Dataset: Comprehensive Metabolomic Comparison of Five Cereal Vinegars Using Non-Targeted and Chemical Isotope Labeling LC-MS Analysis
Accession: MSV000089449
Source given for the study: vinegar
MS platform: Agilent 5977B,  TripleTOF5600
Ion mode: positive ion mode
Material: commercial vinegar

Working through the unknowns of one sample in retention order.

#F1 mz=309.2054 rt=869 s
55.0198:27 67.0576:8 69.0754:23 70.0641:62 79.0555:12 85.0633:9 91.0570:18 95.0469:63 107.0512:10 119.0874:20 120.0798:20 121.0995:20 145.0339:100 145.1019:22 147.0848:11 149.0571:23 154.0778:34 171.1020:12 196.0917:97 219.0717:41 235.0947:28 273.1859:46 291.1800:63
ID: Mass differences fit 2 H2O to 273.1859. Low-mass fragments fit 145.1019 C11H13+, 79.0555 C6H7+, 70.0641 C4H8N+. Possible markers: 70.0641 (proline immonium).

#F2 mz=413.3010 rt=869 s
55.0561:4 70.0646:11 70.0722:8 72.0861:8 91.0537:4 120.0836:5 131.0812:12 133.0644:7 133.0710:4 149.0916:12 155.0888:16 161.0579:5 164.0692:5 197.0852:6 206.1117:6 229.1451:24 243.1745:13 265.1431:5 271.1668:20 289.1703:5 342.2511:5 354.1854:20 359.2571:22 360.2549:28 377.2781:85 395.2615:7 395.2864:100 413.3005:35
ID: Low-mass fragments fit 149.0916 C5H13N2O3+, 131.0812 C5H11N2O2+, 70.0646 C4H8N+.

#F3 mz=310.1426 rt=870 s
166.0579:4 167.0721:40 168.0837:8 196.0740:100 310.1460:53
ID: Candidate ion formulas, none certain: C11H24N3O5S+ 0.09.

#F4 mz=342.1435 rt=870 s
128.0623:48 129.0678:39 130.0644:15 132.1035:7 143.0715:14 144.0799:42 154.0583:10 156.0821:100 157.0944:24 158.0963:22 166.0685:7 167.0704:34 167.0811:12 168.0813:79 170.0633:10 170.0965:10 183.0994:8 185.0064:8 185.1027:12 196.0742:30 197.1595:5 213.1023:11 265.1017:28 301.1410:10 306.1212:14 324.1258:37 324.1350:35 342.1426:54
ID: Ion formula probably C18H20N3O4+. (p = 0.59).
Possible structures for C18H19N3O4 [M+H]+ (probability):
18% COC(=O)CN1C(=O)C2Cc3c([nH]c4ccccc34)C(C)(C)N2C1=O
6% COC(=O)C(C)N1C(=O)N2CCc3c([nH]c4ccccc34)C2(C)C1=O
76% not listed
Peak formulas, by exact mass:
128.0623: C10H8+•
143.0715: C7H11O3+ loss of C11H9N3O
144.0799: C10H10N+ loss of C8H10N2O4
156.0821: C11H10N+ loss of C7H10N2O4
158.0963: C11H12N+ loss of C7H8N2O4
167.0704: C9H11O3+ loss of C9H9N3O
167.0811: C8H11N2O2+ loss of C10H9NO2
168.0813: C12H10N+ loss of C6H10N2O4
170.0965: C12H12N+ loss of C6H8N2O4
196.0742: C10H12O4+•
213.1023: C13H13N2O+ loss of C5H7NO3
301.1410: C16H19N3O3+•
324.1350: C18H18N3O3+ loss of H2O
342.1426: precursor

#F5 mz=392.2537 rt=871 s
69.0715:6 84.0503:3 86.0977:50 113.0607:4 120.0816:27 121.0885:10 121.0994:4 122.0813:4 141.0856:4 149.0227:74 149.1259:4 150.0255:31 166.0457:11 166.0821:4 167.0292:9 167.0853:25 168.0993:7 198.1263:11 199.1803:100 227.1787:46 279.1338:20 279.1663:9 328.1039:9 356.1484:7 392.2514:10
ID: [M+H]+ of C21H33N3O4; a weak lead is Leu-Leu-Phe, CC(C)CC(N)C(=O)NC(CC(C)C)C(=O)NC(Cc1ccccc1)C(=O)O or something close to it. (p = 0.52).
Possible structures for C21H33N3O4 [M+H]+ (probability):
23% Leu-Leu-Phe, CC(C)CC(N)C(=O)NC(CC(C)C)C(=O)NC(Cc1ccccc1)C(=O)O
10% Leu-Ile-Phe, CCC(C)C(NC(=O)C(N)CC(C)C)C(=O)NC(Cc1ccccc1)C(=O)O
6% Ile-Leu-Phe, CCC(C)C(N)C(=O)NC(CC(C)C)C(=O)NC(Cc1ccccc1)C(=O)O
6% Ile-Ile-Phe, CCC(C)C(N)C(=O)NC(C(=O)NC(Cc1ccccc1)C(=O)O)C(C)CC
55% not listed
Peak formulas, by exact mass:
120.0816: C8H10N+
149.0227: C8H5O3+
166.0821: C4H12N3O4+
167.0853: C13H11+
168.0993: C4H14N3O4+
199.1803: C11H23N2O+ loss of C10H11NO3
227.1787: C17H23+ loss of C4H11N3O4
279.1338: C14H19N2O4+ loss of C7H15N
392.2514: precursor

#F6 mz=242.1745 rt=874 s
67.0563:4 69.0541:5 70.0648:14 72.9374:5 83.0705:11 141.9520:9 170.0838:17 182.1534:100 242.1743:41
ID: Candidate ion formulas, none certain: C13H24NO3+ 0.48. Mass differences fit C2H4O2 to 182.1534. Low-mass fragments fit 70.0648 C4H8N+.

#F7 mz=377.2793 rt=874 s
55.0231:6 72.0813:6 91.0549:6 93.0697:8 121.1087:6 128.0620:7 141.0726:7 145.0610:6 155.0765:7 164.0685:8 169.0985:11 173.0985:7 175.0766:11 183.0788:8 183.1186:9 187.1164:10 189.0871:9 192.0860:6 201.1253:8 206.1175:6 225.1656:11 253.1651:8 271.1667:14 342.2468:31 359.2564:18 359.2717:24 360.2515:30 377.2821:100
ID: Ion formula probably C22H37N2O3+. A better scan would help confirm this.

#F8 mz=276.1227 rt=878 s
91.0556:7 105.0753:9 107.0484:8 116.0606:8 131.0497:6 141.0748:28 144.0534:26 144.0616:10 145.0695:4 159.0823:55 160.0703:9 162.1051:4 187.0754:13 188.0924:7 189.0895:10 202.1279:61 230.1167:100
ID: Likely formula C15H17NO4 ([M+H]+, ion C15H18NO4+). Some main peaks are unassigned, so the spectrum may be mixed.

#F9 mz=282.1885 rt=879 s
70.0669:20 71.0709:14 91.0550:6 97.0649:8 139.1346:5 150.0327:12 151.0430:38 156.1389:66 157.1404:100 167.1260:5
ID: Ion formula probably C15H25N2O3+. What was isolated is the M+1 isotope of that ion.

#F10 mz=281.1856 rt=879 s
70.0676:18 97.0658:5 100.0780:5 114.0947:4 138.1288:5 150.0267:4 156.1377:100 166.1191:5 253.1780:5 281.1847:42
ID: Likely formula C15H24N2O3 ([M+H]+, ion C15H25N2O3+). Class: Carboxylic acids and derivatives. (p = 0.73).
Peak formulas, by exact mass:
97.0658: C6H9O+ loss of C9H16N2O2
138.1288: C9H16N+ loss of C6H9NO3
156.1377: C9H18NO+ loss of C6H7NO2
281.1847: precursor

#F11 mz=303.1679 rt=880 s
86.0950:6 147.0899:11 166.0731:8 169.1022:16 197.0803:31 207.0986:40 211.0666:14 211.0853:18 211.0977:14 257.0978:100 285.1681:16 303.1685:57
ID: Ion formula C15H24N2NaO3+; adduct and structure open. Another ion of the same compound would help confirm this.

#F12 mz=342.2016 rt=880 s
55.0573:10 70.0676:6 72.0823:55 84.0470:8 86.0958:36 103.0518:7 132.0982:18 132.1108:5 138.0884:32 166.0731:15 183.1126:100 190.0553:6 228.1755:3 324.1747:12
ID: Ion formula probably C16H28N3O5+. The call may need more than this one scan. (p = 0.66).
Peak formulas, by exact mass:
86.0958: C5H12N+
138.0884: C3H12N3O3+
166.0731: C8H10N2O2+•
183.1126: C9H15N2O2+ loss of C7H13NO3

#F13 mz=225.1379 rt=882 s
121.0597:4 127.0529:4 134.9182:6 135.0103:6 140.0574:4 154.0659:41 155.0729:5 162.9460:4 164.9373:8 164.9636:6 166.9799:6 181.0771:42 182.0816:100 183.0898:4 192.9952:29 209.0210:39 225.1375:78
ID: Ion formula probably C15H17N2+. The call may need more than this one scan. Some main peaks are unassigned, so the spectrum may be mixed.

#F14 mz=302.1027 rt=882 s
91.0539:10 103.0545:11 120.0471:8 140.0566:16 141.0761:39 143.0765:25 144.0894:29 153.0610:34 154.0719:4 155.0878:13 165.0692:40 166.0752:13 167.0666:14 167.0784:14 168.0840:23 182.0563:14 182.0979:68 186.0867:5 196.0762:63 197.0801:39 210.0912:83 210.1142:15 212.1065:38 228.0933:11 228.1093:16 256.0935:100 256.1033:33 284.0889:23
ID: Likely formula C16H15NO5 ([M+H]+, ion C16H16NO5+).

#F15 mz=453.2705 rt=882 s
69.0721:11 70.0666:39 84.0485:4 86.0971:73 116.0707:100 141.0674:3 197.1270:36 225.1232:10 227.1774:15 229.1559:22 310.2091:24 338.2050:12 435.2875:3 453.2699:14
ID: Likely formula C22H36N4O6 ([M+H]+, ion C22H37N4O6+). (p = 0.80).
Peak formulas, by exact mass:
86.0971: C5H12N+
116.0707: C5H10NO2+
225.1232: C11H17N2O3+
227.1774: C12H23N2O2+
229.1559: C11H21N2O3+
453.2699: precursor

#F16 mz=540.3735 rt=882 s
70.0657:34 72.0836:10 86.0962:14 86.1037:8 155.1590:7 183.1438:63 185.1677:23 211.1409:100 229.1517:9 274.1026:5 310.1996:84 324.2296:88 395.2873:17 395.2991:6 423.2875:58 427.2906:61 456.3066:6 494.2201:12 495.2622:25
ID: Low-mass fragments fit 86.0962 C5H12N+, 70.0657 C4H8N+. Possible markers: 70.0657 (proline immonium).

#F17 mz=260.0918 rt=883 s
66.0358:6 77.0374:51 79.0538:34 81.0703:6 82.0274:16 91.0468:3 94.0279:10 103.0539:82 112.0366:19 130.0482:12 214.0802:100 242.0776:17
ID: Low-mass fragments fit 103.0539 C8H7+, 81.0703 C6H9+, 79.0538 C6H7+.

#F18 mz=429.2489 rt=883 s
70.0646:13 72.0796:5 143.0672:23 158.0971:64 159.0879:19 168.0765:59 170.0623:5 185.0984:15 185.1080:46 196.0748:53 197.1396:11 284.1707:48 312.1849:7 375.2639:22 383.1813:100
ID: Ion formula C23H33N4O4+; adduct and structure open. Another ion of the same compound would help confirm this. (p = 0.95).
Peak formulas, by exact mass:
70.0646: C4H8N+
158.0971: C11H12N+
159.0879: C5H11N4O2+
168.0765: C7H10N3O2+
185.1080: C12H13N2+
197.1396: C9H17N4O+

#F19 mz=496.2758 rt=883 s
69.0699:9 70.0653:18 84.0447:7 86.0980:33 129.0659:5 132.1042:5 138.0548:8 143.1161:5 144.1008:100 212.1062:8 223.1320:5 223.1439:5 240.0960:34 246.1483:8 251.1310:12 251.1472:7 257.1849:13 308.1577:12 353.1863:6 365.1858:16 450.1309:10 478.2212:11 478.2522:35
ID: Low-mass fragments fit 84.0447 C4H6NO+, 70.0653 C4H8N+, 69.0699 C5H9+. Possible markers: 70.0653 (proline immonium).
